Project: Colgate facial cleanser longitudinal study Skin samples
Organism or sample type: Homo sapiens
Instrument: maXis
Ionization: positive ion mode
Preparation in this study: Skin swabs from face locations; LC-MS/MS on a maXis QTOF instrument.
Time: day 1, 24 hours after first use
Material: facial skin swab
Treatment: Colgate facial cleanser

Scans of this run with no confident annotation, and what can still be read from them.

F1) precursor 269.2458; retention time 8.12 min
[269.2478,100] = C17H33O2+ (precursor),
[237.2218,45] = C16H29O+ loss of CH4O,
[219.2108,25] = C16H27+ loss of CH6O2,
[223.2064,22] = C15H27O+ loss of C2H6O,
[205.1955,17] = C15H25+ loss of C2H8O2,
[238.2248,8],
[121.1011,5] = C9H13+,
[135.1166,5] = C10H15+,
[220.2151,4],
[149.1314,4],
[123.1159,4] = C9H15+,
[97.1013,4] = C7H13+,
[163.1477,4],
[95.0863,4] = C7H11+,
[111.1177,3] = C8H15+,
[139.1115,3] = C9H15O+,
[185.1548,3] = C11H21O2+ loss of C6H12,
[111.0793,2] = C7H11O+,
[206.1996,2],
[181.1583,2] = C12H21O+ loss of C5H12O,
[224.2090,2],
[107.0859,2] = C8H11+
Interpretation: A weak lead: FA 16:1 methyl ester, C17H32O2, [M+H]+. Confidence 0.60.

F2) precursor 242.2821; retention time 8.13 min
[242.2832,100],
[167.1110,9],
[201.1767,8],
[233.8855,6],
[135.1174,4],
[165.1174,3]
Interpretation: Best ion formula, uncertain: C16H36N+. This scan alone may not settle the call.

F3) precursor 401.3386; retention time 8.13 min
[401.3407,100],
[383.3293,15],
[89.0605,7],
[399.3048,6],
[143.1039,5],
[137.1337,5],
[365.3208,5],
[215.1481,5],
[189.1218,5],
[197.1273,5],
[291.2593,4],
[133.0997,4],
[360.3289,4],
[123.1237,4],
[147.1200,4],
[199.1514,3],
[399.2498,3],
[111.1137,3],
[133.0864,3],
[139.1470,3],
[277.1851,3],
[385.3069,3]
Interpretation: Best ion formula, uncertain: C27H45O2+.

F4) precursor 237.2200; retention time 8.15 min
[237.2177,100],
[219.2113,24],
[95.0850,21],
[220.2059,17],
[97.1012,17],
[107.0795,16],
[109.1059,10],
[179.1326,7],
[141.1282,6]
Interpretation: Low-mass fragments fit 97.1012 C7H13+. No formula scored well. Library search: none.

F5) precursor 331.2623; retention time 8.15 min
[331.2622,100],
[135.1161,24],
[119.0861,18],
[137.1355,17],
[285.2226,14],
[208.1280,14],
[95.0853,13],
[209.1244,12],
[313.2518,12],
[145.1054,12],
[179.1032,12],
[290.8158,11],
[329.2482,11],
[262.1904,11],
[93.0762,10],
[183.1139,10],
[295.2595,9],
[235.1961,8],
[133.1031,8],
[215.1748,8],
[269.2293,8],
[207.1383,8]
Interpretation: Composition C22H35O2+; not identified further.

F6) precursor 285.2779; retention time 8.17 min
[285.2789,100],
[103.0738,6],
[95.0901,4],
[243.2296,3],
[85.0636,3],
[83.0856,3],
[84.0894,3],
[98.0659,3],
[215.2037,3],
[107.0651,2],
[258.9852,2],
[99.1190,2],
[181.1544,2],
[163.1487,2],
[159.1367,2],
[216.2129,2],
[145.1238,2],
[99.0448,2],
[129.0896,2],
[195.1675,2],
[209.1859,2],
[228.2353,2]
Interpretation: Likely formula C18H36O2 ([M+H]+, ion C18H37O2+).

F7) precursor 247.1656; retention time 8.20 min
[124.0866,100] = C6H10N3+,
[247.1656,49] = C12H19N6+ (precursor),
[206.1403,12] = C10H16N5+ loss of C2H3N,
[205.0772,11],
[189.1194,10],
[125.0954,9],
[149.1016,9],
[230.1377,8] = C12H16N5+ loss of NH3,
[240.1179,4]
Interpretation: Composition C12H19N6+; not identified further. This scan alone may not settle the call. Confidence 0.95.

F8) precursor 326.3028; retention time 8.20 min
[285.2769,100] = C18H37O2+ loss of C2H3N,
[267.2709,37],
[303.2870,20],
[286.2804,15],
[95.0836,10],
[109.0984,9],
[268.2723,7],
[119.0869,6],
[163.1488,6] = C12H19+,
[307.1501,6],
[307.1245,5],
[83.0834,5],
[245.2257,4] = C18H29+ loss of C2H11NO2,
[249.2619,4],
[137.1343,4],
[164.1143,4],
[225.1392,4],
[141.1592,3],
[188.1728,3],
[167.1756,3],
[139.1137,3],
[179.1745,3]
Interpretation: Composition C20H40NO2+; not identified further. This scan alone may not settle the call. Confidence 0.97.

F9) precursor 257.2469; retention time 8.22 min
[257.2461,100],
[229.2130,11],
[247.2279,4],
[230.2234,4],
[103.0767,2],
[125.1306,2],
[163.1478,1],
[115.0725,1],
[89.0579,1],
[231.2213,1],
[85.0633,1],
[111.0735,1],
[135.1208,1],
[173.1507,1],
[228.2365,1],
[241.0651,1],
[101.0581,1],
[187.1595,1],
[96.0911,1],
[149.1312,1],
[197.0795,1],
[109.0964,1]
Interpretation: Composition C16H33O2+; not identified further.

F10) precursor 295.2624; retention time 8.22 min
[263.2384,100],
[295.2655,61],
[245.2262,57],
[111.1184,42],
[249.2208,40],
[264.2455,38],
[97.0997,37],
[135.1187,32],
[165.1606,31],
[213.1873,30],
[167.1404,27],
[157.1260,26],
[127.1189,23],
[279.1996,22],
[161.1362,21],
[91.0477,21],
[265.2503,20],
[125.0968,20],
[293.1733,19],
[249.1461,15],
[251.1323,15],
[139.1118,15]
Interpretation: Precursor loses CH2O to 265.2503, C2H6O to 249.2208. Low-mass fragments fit 125.0968 C8H13O+. No formula scored well. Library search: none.

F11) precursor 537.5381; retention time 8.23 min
[282.2788,100] = C18H36NO+,
[537.5326,33] = C34H69N2O2+ (precursor),
[281.2888,27],
[283.2819,27],
[299.3064,11] = C18H39N2O+,
[535.3979,6],
[242.2835,5] = C16H36N+,
[286.2713,4] = C17H36NO2+,
[475.3822,4],
[181.0947,4],
[285.2595,4],
[327.3327,4],
[189.1227,4],
[494.3745,4],
[300.3020,4],
[430.1840,3],
[463.3390,3],
[113.0694,3],
[245.1511,3],
[219.0611,3],
[496.4217,3],
[535.3423,3]
Interpretation: [M+H]+ of C34H68N2O2; a weak lead is N-[2-(hexadecanoylamino)ethyl]hexadecanamide, CCCCCCCCCCCCCCCC(=O)NCCNC(=O)CCCCCCCCCCCCCCC or something close to it. This scan alone may not settle the call. Confidence 0.62.
Candidates for C34H68N2O2 [M+H]+, with the chance of each: N-[2-(hexadecanoylamino)ethyl]hexadecanamide, CCCCCCCCCCCCCCCC(=O)NCCNC(=O)CCCCCCCCCCCCCCC, p=0.62; something else, p=0.38

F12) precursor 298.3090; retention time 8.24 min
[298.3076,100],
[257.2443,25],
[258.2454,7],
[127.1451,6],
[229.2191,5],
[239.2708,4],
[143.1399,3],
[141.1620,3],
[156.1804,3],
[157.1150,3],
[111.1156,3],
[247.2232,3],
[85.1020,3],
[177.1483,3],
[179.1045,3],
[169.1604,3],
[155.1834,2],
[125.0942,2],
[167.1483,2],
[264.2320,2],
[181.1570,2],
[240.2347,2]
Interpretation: Best ion formula, uncertain: C19H40NO+.

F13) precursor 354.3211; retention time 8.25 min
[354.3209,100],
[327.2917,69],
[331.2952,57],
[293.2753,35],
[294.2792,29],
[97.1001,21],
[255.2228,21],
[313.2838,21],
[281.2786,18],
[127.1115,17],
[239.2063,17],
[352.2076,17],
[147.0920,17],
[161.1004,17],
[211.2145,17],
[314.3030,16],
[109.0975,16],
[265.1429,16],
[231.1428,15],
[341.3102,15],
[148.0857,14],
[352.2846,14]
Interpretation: Low-mass fragments fit 97.1001 C7H13+. No formula scored well. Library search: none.

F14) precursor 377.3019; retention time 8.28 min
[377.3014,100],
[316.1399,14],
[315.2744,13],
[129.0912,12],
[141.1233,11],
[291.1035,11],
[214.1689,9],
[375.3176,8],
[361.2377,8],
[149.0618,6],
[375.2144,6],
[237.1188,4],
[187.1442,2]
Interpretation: Best ion formula, uncertain: C22H42NaO3+. Another ion of the same compound would help confirm this.

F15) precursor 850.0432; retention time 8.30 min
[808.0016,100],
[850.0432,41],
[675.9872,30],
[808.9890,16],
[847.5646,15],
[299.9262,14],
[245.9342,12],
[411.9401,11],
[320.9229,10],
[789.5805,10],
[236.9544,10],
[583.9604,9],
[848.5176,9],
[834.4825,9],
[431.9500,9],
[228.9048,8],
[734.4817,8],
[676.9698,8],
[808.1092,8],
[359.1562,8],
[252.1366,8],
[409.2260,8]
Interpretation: No formula scored well. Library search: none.

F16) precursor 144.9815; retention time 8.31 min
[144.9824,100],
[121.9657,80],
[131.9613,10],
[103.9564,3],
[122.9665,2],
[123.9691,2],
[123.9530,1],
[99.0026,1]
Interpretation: Reads as inorganic or metal-containing ion. Confidence 0.80.

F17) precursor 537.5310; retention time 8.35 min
[282.2802,100] = C18H36NO+,
[537.5348,97] = C34H69N2O2+ (precursor),
[281.2936,16] = C18H37N2+,
[299.3000,15],
[283.2818,14],
[535.3832,13],
[535.4075,11],
[300.2549,9],
[284.2857,8],
[109.1007,7] = C8H13+,
[118.0956,7],
[111.0783,7],
[300.3123,7],
[99.0791,6] = C6H11O+,
[184.0974,6],
[87.0424,6],
[279.1879,6],
[534.3339,6],
[97.0878,5],
[237.2174,5],
[301.3117,5] = C19H41O2+,
[271.2768,5]
Interpretation: [M+H]+ of C34H68N2O2; a weak lead is N-[2-(hexadecanoylamino)ethyl]hexadecanamide, CCCCCCCCCCCCCCCC(=O)NCCNC(=O)CCCCCCCCCCCCCCC or something close to it. This scan alone may not settle the call. Confidence 0.70.
Candidates for C34H68N2O2 [M+H]+, with the chance of each: N-[2-(hexadecanoylamino)ethyl]hexadecanamide, CCCCCCCCCCCCCCCC(=O)NCCNC(=O)CCCCCCCCCCCCCCC, p=0.70; something else, p=0.30

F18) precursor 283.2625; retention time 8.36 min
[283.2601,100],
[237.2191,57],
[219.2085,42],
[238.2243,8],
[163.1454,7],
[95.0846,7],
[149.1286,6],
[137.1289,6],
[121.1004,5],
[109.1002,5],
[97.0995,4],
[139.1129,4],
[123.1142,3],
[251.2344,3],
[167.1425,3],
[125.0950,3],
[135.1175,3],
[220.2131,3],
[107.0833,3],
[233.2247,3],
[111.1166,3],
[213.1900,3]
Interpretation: Probably FA 16:1 ethyl ester, C18H34O2, as [M+H]+.

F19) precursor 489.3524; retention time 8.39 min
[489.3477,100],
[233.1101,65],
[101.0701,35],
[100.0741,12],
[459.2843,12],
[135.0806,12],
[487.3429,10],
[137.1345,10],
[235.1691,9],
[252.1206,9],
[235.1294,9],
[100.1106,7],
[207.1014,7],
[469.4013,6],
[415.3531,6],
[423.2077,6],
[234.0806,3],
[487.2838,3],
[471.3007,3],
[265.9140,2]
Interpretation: Low-mass fragments fit 101.0701 C4H9N2O+, 100.1106 C6H14N+. No formula scored well. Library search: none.

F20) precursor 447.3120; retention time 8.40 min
[149.0586,100] = C9H9O2+,
[281.2474,86] = C18H33O2+,
[282.2495,37],
[211.0996,17],
[445.3109,14],
[237.2200,11] = C16H29O+,
[163.0720,11],
[105.0325,10] = C7H5O+,
[99.0438,10] = C5H7O2+,
[121.1029,9],
[197.0788,9],
[95.0871,8],
[91.0516,7],
[191.1164,7],
[241.1984,7],
[267.2281,7],
[101.0727,7],
[106.0342,6],
[256.2346,6],
[445.2440,6],
[100.0796,6],
[218.2004,6]
Interpretation: Likely formula C27H42O5 ([M+H]+, ion C27H43O5+). Class: Benzene and substituted derivatives. This scan alone may not settle the call. Confidence 0.88.
Candidates for C27H42O5 [M+H]+, with the chance of each: CCCCCCC=CCCCCCCCC(=O)OCCOCCOC(=O)c1ccccc1 (in silico), p=0.17; something else, p=0.83

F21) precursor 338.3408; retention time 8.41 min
[338.3413,100] = C22H44NO+ (precursor),
[321.3134,13] = C22H41O+ loss of NH3,
[303.3067,4] = C22H39+ loss of H2O + NH3,
[97.0990,4],
[95.0846,4] = C7H11+,
[93.0688,3] = C7H9+,
[100.0753,3] = C5H10NO+,
[304.3068,3],
[322.3126,3] = C21H40NO+ loss of CH4,
[240.2310,2] = C15H30NO+ loss of C7H14,
[163.1464,2],
[83.0823,2],
[226.2147,2] = C14H28NO+,
[149.1315,2] = C11H17+,
[111.0789,2] = C7H11O+,
[114.0930,2],
[125.0953,2] = C8H13O+,
[142.1243,2],
[109.1002,1] = C8H13+,
[111.1118,1],
[107.0826,1],
[184.1640,1]
Interpretation: Probably FA 22:1 amide, C22H43NO, as [M+H]+. Confidence 0.75.

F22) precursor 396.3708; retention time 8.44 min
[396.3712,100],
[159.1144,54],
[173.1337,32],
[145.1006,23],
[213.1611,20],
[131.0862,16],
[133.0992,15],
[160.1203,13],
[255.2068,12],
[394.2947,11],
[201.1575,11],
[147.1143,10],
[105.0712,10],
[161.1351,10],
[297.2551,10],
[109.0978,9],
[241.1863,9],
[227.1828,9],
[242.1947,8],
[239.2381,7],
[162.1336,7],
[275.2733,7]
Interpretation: Best ion formula, uncertain: C29H47+. What was isolated is the M+1 isotope of that ion.
